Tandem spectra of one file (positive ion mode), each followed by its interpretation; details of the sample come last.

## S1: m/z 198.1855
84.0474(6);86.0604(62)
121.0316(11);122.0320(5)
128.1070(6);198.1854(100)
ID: Likely formula C12H23NO ([M+H]+, ion C12H24NO+). tR 352 s.
Candidates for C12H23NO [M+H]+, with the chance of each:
- 0.35 N-Octyl-2-pyrrolidone, CCCCCCCCN1CCCC1=O
- 0.65 not listed
Fragment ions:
- 86.0604 C4H8NO+
- 128.1070 C7H14NO+ loss of C5H10
- 198.1854 C12H24NO+ (precursor)

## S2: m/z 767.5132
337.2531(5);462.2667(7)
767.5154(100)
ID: Ion formula probably C37H76NaO14+. This ion alone may not settle the call. tR 419 s.

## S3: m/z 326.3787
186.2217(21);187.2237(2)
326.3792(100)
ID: Likely Didecyl-dimethylammonium, CCCCCCCCCC[N+](C)(C)CCCCCCCCCC or a close isomer (C22H48N, [M]+). Likely class: Organonitrogen compounds. A better scan would help confirm this. tR 440 s.
Candidates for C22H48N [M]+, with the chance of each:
- 0.80 Didecyl-dimethylammonium, CCCCCCCCCC[N+](C)(C)CCCCCCCCCC
- 0.20 not listed
Fragment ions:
- 186.2217 C12H28N+
- 326.3792 C22H48N+ (precursor)

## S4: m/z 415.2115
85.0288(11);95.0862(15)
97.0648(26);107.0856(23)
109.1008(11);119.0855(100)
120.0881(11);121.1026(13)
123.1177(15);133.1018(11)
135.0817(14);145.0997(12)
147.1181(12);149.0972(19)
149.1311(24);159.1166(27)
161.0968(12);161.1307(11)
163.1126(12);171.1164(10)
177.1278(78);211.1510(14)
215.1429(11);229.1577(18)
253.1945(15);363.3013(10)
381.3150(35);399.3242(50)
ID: Ion formula probably C24H31O6+. tR 354 s.
Fragment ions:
- 85.0288 C4H5O2+
- 95.0862 C7H11+
- 97.0648 C6H9O+
- 107.0856 C8H11+
- 109.1008 C8H13+
- 119.0855 C9H11+
- 123.1177 C9H15+
- 133.1018 C10H13+
- 135.0817 C9H11O+
- 147.1181 C11H15+
- 149.0972 C10H13O+
- 159.1166 C12H15+
- 161.0968 C11H13O+
- 163.1126 C11H15O+
- 171.1164 C13H15+
- 177.1278 C12H17O+
- 215.1429 C15H19O+
- 253.1945 C19H25+

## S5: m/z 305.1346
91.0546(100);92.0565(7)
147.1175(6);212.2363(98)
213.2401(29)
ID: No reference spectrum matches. No confident formula. Low-mass fragments fit 91.0546 C7H7+. tR 379 s.

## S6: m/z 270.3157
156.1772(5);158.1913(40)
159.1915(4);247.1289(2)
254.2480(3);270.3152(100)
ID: The ion is C18H40N+. Likely class: Organonitrogen compounds. A better scan would help confirm this. tR 370 s.
Fragment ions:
- 158.1913 C10H24N+
- 270.3152 C18H40N+ (precursor)

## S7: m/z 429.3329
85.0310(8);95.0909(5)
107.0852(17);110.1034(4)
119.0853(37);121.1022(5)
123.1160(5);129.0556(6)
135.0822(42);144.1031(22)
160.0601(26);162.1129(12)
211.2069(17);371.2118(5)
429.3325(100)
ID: Likely formula C23H44N2O5 ([M+H]+, ion C23H45N2O5+). tR 353 s.
Candidates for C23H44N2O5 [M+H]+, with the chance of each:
- 0.22 CCCCCCCCCCCCCC(=O)NCC(=O)OC(CC(=O)[O-])C[N+](C)(C)C (in silico)
- 0.78 not listed
Fragment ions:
- 107.0852 C8H11+
- 119.0853 C9H11+
- 121.1022 C9H13+
- 129.0556 C6H9O3+
- 144.1031 C7H14NO2+
- 160.0601 C6H10NO4+
- 162.1129 C7H16NO3+
- 211.2069 C14H27O+
- 429.3325 C23H45N2O5+ (precursor)

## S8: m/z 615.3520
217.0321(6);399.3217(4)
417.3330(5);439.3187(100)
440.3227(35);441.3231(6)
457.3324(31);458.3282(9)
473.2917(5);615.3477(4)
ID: Likely formula C33H52O9 ([M+Na]+, ion C33H52NaO9+). Likely class: Steroids and steroid derivatives. tR 362 s.
Candidates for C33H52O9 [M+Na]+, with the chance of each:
- 0.18 C=C1CCC(O)CC1=CC=C1CCCC2(C)C1CCC2C(C)CCC(OC1OC(C(=O)O)C(O)C(O)C1O)C(C)(C)O
- 0.82 not listed
Fragment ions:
- 217.0321 C6H10NaO7+
- 417.3330 C25H46NaO3+
- 439.3187 C27H44NaO3+
- 457.3324 C29H45O4+
- 473.2917 C28H41O6+
- 615.3477 C33H52NaO9+ (precursor)

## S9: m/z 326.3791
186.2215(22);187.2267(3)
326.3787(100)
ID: [M]+ of C22H48N; a weak lead is Didecyl-dimethylammonium, CCCCCCCCCC[N+](C)(C)CCCCCCCCCC or something close to it. Likely class: Organonitrogen compounds. A better scan would help confirm this. tR 442 s.
Candidates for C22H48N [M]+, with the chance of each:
- 0.61 Didecyl-dimethylammonium, CCCCCCCCCC[N+](C)(C)CCCCCCCCCC
- 0.39 not listed
Fragment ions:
- 186.2215 C12H28N+
- 326.3787 C22H48N+ (precursor)

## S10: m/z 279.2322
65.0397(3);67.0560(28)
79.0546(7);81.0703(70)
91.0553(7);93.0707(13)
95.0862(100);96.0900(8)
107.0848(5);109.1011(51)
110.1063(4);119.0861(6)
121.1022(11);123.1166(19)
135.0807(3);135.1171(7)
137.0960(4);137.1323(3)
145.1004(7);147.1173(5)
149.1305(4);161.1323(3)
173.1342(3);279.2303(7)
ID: Probably FA 18:3, C18H30O2, as [M+H]+. tR 389 s.
Fragment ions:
- 79.0546 C6H7+
- 81.0703 C6H9+
- 91.0553 C7H7+
- 93.0707 C7H9+
- 95.0862 C7H11+
- 107.0848 C8H11+
- 109.1011 C8H13+
- 119.0861 C9H11+
- 121.1022 C9H13+
- 123.1166 C9H15+
- 135.1171 C10H15+
- 147.1173 C11H15+
- 279.2303 C18H31O2+ (precursor)

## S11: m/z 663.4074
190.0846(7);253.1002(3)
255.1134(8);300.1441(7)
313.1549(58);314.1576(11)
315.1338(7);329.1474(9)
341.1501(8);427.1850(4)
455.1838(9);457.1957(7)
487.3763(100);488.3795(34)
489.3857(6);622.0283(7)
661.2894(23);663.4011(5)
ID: Ion formula probably C35H60NaO10+. A better scan would help confirm this. tR 371 s.

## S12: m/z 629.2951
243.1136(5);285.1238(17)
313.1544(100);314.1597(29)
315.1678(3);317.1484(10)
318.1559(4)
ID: Ion formula probably C35H41N4O7+. Likely class: Tetrapyrroles and derivatives. tR 373 s.
Fragment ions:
- 243.1136 C14H15N2O2+
- 285.1238 C16H17N2O3+
- 313.1544 C18H21N2O3+

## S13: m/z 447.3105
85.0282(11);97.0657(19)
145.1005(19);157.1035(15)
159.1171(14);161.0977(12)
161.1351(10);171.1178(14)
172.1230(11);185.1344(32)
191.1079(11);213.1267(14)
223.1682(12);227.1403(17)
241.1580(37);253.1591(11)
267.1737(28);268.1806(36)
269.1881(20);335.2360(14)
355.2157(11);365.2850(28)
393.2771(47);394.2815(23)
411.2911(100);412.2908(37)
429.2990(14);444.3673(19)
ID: The ion is C27H43O5+. A better scan would help confirm this. tR 343 s.

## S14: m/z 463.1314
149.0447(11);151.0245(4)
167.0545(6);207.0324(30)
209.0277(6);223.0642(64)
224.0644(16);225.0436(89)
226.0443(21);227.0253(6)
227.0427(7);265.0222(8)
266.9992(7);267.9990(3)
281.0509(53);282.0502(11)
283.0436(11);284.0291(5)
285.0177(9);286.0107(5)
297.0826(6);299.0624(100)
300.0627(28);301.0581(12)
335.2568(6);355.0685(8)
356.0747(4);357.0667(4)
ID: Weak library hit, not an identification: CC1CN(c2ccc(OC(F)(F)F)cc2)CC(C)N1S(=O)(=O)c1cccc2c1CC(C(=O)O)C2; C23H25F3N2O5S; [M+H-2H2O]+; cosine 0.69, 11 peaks. No confident formula. tR 469 s.

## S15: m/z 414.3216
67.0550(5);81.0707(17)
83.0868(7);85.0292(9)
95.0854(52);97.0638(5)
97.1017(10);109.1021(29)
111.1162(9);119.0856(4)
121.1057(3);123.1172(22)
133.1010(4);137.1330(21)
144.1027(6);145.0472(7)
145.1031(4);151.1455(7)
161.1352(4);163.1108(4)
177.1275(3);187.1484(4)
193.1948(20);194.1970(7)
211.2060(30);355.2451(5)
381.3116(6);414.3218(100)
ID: Tentatively the lipid CAR 16:1;O (C23H43NO5, [M+H]+). tR 357 s.
Fragment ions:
- 67.0550 C5H7+
- 81.0707 C6H9+
- 85.0292 C4H5O2+
- 95.0854 C7H11+
- 97.1017 C7H13+
- 109.1021 C8H13+
- 111.1162 C8H15+
- 119.0856 C9H11+
- 123.1172 C9H15+
- 133.1010 C10H13+
- 137.1330 C10H17+
- 144.1027 C7H14NO2+
- 177.1275 C12H17O+
- 187.1484 C14H19+
- 193.1948 C14H25+
- 211.2060 C14H27O+
- 414.3218 C23H44NO5+ (precursor)

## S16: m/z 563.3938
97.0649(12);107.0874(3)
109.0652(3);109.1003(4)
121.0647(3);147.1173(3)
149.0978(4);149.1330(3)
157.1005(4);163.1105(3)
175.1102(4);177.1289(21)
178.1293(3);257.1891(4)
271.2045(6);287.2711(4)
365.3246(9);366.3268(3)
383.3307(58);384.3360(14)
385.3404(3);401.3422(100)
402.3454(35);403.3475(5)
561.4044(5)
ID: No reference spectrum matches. No confident formula. Mass differences fit C6H10O5 to 401.3422, C6H12O6 to 383.3307. tR 447 s.

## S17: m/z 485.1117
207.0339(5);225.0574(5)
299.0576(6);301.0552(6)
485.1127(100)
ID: Reads as siloxane background ion. A better scan would help confirm this. tR 469 s.

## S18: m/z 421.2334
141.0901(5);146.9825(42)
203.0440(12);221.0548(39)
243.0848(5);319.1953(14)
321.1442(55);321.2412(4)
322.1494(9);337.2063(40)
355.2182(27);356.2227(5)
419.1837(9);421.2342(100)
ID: Likely Tri(butoxyethyl)phosphate, CCCCOCCOP(=O)(OCCOCCCC)OCCOCCCC or a close isomer (C18H39O7P, [M+Na]+). Likely class: Organic phosphoric acids and derivatives. tR 413 s.
Candidates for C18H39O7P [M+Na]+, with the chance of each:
- 0.52 Tri(butoxyethyl)phosphate, CCCCOCCOP(=O)(OCCOCCCC)OCCOCCCC
- 0.48 not listed
Fragment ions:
- 146.9825 C2H5NaO4P+
- 203.0440 C6H13NaO4P+
- 221.0548 C6H15NaO5P+
- 321.1442 C12H27NaO6P+
- 421.2342 C18H39NaO7P+ (precursor)

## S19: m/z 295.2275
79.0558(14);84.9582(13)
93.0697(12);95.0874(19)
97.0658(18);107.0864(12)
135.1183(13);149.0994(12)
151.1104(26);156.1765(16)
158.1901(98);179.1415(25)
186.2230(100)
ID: Ion formula probably C18H31O3+. A better scan would help confirm this. Much of the strong signal is not assigned to this ion. tR 407 s.

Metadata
Organism or sample type: Acinonyx jubatus
MS platform: maXis
Preparation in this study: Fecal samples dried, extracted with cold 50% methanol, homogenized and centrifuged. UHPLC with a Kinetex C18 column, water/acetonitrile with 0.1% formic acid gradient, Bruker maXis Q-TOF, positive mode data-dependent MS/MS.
Extract: 50% methanol
Material: feces
Method: C18 UHPLC, maXis Q-TOF, positive mode
Treatment: beef-only diet
Dataset: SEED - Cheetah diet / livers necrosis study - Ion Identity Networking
